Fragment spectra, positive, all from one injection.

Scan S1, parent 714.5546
184.073=24% C9H12O4+•
250.252=5%
262.254=30% C18H32N+
284.330=5% C19H42N+
504.476=8% C33H62NO2+
516.472=35%
518.497=5% C34H64NO2+
534.487=38% C34H64NO3+
552.502=6% C34H66NO4+
573.481=8%
696.541=100% C40H74NO8+
701.545=4%
Result: Tentatively the lipid HexCer 34:2;O3 (C40H75NO9, [M+H]+). Observed at 5.5 min.

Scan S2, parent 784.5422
184.074=8% C5H15NO4P+
339.289=3% C21H39O3+
341.304=8% C21H41O3+
599.504=10% C39H67O4+
625.517=58%
643.527=16% C41H71O5+
766.535=81% C43H77NO8P+
784.546=100% C43H79NO9P+ (precursor)
Result: Best ion formula, uncertain: C43H79NO9P+. Class: Glycerophospholipids. Observed at 5.5 min.

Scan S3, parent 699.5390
146.981=2% C2H5NaO4P+
494.495=2% C32H64NO2+
516.473=14% C32H63NNaO2+
640.466=37% C34H68NNaO6P+
699.538=100% C37H77N2NaO6P+ (precursor)
Result: C37H77N2NaO6P+; most likely C37H77N2O6P as [M+Na]+. No structure assigned. Observed at 5.5 min.

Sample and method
Sample origin: Homo sapiens
Material: cultured liver cells
Strain: HepG2
Method: positive mode QTOF
Title: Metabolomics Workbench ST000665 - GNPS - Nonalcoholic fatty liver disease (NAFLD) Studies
